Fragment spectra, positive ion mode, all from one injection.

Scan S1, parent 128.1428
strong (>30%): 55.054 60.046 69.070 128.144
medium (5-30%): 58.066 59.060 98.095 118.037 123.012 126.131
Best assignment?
Ion formula C8H18N+; adduct and structure open. This scan alone may not settle the call. Retention 13.3 min.

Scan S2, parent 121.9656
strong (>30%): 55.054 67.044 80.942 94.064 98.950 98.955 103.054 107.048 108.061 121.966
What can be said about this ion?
Formula: undetermined. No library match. Retention 13.6 min.

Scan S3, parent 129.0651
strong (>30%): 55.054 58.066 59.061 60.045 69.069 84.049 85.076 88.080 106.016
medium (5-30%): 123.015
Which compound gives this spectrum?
Likely formula C5H8N2O2 ([M+H]+, ion C5H9N2O2+). Confidence 0.72. Retention 13.6 min.
Fragment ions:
  55.054 = C4H7+ (loss of CH2N2O2)
  58.066 = C3H8N+ (loss of C2HNO2)
  59.061 = C2H7N2+ (loss of C3H2O2)
  60.045 = C2H6NO+ (loss of C3H3NO)
  85.076 = C4H9N2+ (loss of CO2)

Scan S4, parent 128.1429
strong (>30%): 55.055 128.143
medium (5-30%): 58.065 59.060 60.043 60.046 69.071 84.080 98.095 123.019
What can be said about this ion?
Likely formula C8H17N ([M+H]+, ion C8H18N+). Retention 13.7 min.

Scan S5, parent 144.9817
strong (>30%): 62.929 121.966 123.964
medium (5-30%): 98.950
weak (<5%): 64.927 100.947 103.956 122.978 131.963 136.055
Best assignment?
Reads as inorganic or metal-containing ion. Confidence 0.80. Retention 13.7 min.

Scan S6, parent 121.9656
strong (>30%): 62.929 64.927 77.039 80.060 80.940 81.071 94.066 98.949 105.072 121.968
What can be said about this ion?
Formula: undetermined. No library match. Retention 14.0 min.

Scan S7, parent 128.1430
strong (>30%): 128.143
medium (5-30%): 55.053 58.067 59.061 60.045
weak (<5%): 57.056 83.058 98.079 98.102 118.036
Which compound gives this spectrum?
Ion formula C8H18N+; adduct and structure open. This scan alone may not settle the call. Retention 14.1 min.

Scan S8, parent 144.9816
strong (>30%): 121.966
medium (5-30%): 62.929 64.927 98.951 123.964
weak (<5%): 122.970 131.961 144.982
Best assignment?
Reads as inorganic or metal-containing ion. Confidence 0.80. Retention 14.1 min.

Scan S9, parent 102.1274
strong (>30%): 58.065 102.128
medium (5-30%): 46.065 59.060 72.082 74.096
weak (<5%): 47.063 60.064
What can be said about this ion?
[M+H]+ of C6H15N, probably Triethylamine, CCN(CC)CC. Confidence 0.82. Retention 14.1 min.
Fragment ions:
  46.065 = C2H8N+ (loss of C4H8)
  58.065 = C3H8N+ (loss of C3H8)
  72.082 = C4H10N+ (loss of C2H6)
  74.096 = C4H12N+ (loss of C2H4)
  102.128 = precursor
Candidates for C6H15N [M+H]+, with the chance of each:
  Triethylamine, CCN(CC)CC, p=82%
  other, p=18%

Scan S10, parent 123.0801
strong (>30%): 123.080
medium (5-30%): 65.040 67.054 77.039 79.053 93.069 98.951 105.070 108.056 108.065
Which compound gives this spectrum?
Ion formula C8H11O+; adduct and structure open. Retention 14.2 min.

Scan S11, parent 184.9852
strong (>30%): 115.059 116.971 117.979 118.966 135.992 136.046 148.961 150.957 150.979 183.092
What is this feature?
Reads as inorganic or metal-containing ion. This scan alone may not settle the call. Confidence 0.78. Retention 14.2 min.

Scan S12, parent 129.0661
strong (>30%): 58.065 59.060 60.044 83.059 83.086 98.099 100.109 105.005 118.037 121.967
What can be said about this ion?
Tentative composition C5H9N2O2+. Retention 14.7 min.

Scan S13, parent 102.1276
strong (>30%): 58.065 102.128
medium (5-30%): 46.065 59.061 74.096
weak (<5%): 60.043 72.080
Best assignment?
[M+H]+ of C6H15N, probably Triethylamine, CCN(CC)CC. Confidence 0.82. Retention 14.7 min.
Fragment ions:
  46.065 = C2H8N+ (loss of C4H8)
  58.065 = C3H8N+ (loss of C3H8)
  72.080 = C4H10N+ (loss of C2H6)
  74.096 = C4H12N+ (loss of C2H4)
  102.128 = precursor
Candidates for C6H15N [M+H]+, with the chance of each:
  Triethylamine, CCN(CC)CC, p=82%
  other, p=18%

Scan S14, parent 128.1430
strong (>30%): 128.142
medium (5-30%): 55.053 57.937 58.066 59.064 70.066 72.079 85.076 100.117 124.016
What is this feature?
Likely formula C8H17N ([M+H]+, ion C8H18N+). Retention 14.7 min.

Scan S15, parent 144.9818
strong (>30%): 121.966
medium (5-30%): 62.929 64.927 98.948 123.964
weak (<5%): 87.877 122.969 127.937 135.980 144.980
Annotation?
Reads as inorganic or metal-containing ion. Confidence 0.80. Retention 14.8 min.

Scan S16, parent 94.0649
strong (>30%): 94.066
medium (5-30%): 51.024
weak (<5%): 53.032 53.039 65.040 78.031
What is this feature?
Ion formula C6H8N+; adduct and structure open. This scan alone may not settle the call. Confidence 0.98. Retention 14.8 min.
Fragment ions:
  51.024 = C4H3+ (loss of C2H5N)
  53.039 = C4H5+ (loss of C2H3N)
  94.066 = precursor

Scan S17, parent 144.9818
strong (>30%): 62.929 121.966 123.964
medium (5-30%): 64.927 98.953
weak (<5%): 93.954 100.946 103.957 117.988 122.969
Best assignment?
Reads as inorganic or metal-containing ion. Confidence 0.80. Retention 15.2 min.

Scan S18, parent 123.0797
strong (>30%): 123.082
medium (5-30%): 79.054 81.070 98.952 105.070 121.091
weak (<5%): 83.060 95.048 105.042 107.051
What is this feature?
Mass differences fit H2O to 105.070, C2H4 to 95.048, C2H2O to 81.070. Fragments with one fitting formula: 105.070 C8H9+, 83.060 C4H7N2+, 81.070 C6H9+, 79.054 C6H7+. Formula: undetermined. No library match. Retention 15.2 min.

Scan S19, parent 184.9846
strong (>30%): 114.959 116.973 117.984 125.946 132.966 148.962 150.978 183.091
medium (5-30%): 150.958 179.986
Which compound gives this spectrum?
Reads as inorganic or metal-containing ion. Confidence 0.65. Retention 15.2 min.

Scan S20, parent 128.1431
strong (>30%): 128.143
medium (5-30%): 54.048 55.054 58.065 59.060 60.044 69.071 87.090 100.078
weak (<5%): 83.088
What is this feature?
Ion formula C8H18N+; adduct and structure open. This scan alone may not settle the call. Retention 15.3 min.

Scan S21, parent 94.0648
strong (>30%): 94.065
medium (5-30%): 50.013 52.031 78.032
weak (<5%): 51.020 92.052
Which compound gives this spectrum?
Ion formula C6H8N+; adduct and structure open. Retention 15.4 min.

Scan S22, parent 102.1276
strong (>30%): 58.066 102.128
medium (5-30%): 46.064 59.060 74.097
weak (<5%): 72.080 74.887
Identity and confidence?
[M+H]+ of C6H15N, probably Triethylamine, CCN(CC)CC. Confidence 0.82. Retention 15.4 min.
Fragment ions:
  46.064 = C2H8N+ (loss of C4H8)
  58.066 = C3H8N+ (loss of C3H8)
  72.080 = C4H10N+ (loss of C2H6)
  74.097 = C4H12N+ (loss of C2H4)
  102.128 = precursor
Candidates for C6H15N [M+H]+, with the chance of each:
  Triethylamine, CCN(CC)CC, p=82%
  other, p=18%

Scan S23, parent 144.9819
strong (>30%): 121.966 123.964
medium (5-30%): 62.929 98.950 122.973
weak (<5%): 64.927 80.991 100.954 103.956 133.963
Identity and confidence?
Reads as inorganic or metal-containing ion. Confidence 0.80. Retention 15.5 min.

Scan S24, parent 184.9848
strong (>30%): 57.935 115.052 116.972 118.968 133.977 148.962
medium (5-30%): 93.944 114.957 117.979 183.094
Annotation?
Reads as inorganic or metal-containing ion. Confidence 0.65. Retention 15.6 min.

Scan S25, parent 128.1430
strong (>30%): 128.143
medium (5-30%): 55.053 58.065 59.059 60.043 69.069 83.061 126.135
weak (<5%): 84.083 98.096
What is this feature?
Likely formula C8H17N ([M+H]+, ion C8H18N+). This scan alone may not settle the call. Confidence 0.89. Retention 15.7 min.
Fragment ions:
  55.053 = C4H7+ (loss of C4H11N)
  58.065 = C3H8N+ (loss of C5H10)
  69.069 = C5H9+ (loss of C3H9N)
  98.096 = C6H12N+ (loss of C2H6)
  128.143 = precursor

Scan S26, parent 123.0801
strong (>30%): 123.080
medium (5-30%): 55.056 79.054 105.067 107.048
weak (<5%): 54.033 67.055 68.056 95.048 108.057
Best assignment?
Ion formula C8H11O+; adduct and structure open. This scan alone may not settle the call. Retention 15.8 min.

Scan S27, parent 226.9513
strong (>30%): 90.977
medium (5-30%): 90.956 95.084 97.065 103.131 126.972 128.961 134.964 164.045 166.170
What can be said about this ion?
Formula: undetermined. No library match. Retention 15.8 min.

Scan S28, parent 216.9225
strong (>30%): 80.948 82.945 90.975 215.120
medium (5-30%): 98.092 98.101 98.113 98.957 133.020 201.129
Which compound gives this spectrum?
Reads as salt cluster ion (C2O2ClF3Na3+). This scan alone may not settle the call. Confidence 0.95. Retention 15.9 min.

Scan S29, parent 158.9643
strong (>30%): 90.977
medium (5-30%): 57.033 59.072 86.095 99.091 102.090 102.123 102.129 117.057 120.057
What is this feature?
Reads as inorganic or metal-containing ion. This scan alone may not settle the call. Confidence 0.74. Retention 16.0 min.

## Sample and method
Organism: Dictyotales
Instrument: UHPLC-ESI-MS qTof
Preparation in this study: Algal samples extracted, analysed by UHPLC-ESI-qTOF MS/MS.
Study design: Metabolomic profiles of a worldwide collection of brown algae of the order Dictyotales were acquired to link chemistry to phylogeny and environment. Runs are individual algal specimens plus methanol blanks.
Project: Dictyotales metabolomes and phylogeny project
